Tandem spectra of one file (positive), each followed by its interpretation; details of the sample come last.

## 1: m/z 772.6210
184.0718 [1.000] (C9H12O4+•)
195.0007 [0.209]
603.5332 [0.126] (C39H71O4+)
97.1018 [0.099] (C7H13+)
111.1219 [0.095]
591.5722 [0.095] (C39H75O3+)
463.2299 [0.090]
636.5435 [0.088]
121.0863 [0.084] (C5H13O3+)
86.0966 [0.082] (C5H12N+)
-> Best ion formula, uncertain: C44H87NO7P+. Likely class: Glycerophospholipids. Estimated probability 0.79. RT = 88 s

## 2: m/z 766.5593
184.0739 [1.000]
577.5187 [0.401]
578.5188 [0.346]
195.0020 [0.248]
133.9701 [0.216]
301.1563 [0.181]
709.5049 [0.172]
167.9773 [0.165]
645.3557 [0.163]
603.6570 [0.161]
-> Best ion formula, uncertain: C40H81NO10P+. RT = 94 s

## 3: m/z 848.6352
184.0728 [1.000] (C5H15NO4P+)
185.0747 [0.231]
117.0904 [0.139] (C6H13O2+)
709.5322 [0.121]
782.5673 [0.121] (C44H81NO8P+ (C2H10O2 lost))
728.5726 [0.117] (C45H79NO4P+)
121.0950 [0.108]
725.5503 [0.107]
848.6335 [0.107] (precursor)
139.1478 [0.105] (C10H19+)
-> A weak lead: PS 40:0, C46H90NO10P, [M+H]+. Estimated probability 0.57. RT = 104 s

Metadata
MS platform: maXis
Method: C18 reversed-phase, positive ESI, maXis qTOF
Run type: blank
Dataset: Cross Sectional CF Sputum Samples
MassIVE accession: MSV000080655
